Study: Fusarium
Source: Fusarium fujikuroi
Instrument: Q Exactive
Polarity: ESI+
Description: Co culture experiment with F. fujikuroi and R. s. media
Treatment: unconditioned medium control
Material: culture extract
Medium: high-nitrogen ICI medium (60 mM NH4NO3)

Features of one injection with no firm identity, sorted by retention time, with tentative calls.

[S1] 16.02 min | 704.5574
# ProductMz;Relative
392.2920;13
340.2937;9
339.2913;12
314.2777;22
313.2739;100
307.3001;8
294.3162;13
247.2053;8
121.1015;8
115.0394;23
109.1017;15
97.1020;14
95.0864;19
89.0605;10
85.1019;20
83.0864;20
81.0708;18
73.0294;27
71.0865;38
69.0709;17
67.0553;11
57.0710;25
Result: Likely the lipid PE O-34:1 (C39H78NO7P, [M+H]+).
Assigned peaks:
57.0710 = C4H9+
67.0553 = C5H7+
69.0709 = C5H9+
71.0865 = C5H11+
73.0294 = C3H5O2+
81.0708 = C6H9+
83.0864 = C6H11+
85.1019 = C6H13+
95.0864 = C7H11+
97.1020 = C7H13+
109.1017 = C8H13+
115.0394 = C5H7O3+
121.1015 = C9H13+
247.2053 = C17H27O+
294.3162 = C20H40N+
307.3001 = C21H39O+
313.2739 = C19H37O3+
339.2913 = C21H39O3+
392.2920 = C20H43NO4P+

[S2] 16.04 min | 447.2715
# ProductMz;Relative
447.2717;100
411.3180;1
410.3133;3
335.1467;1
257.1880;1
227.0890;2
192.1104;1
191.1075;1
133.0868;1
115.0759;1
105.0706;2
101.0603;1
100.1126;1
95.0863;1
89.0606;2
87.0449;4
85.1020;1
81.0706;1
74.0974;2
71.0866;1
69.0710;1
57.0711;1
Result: Ion formula probably C24H40NaO6+.
Assigned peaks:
57.0711 = C4H9+
69.0710 = C5H9+
71.0866 = C5H11+
81.0706 = C6H9+
85.1020 = C6H13+
87.0449 = C4H7O2+
95.0863 = C7H11+
101.0603 = C5H9O2+
105.0706 = C8H9+
115.0759 = C6H11O2+
191.1075 = C12H15O2+
227.0890 = C9H16NaO5+
257.1880 = C16H26NaO+ loss of C8H14O5
335.1467 = C16H24NaO6+ loss of C8H16
447.2717 = C24H40NaO6+ precursor

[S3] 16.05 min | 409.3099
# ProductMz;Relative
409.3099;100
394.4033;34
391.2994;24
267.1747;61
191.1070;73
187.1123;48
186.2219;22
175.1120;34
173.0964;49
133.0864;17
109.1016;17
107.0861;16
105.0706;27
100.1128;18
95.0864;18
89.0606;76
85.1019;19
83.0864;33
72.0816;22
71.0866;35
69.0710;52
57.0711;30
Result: Low-mass fragments fit 109.1016 C8H13+, 107.0861 C8H11+, 105.0706 C8H9+, 100.1128 C6H14N+, 95.0864 C7H11+, 89.0606 C4H9O2+, 85.1019 C6H13+, 83.0864 C6H11+, 72.0816 C4H10N+, 71.0866 C5H11+, 69.0710 C5H9+. Often a marker: 89.0606 (polyethylene glycol unit); isomers are possible. No formula scored well. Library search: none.
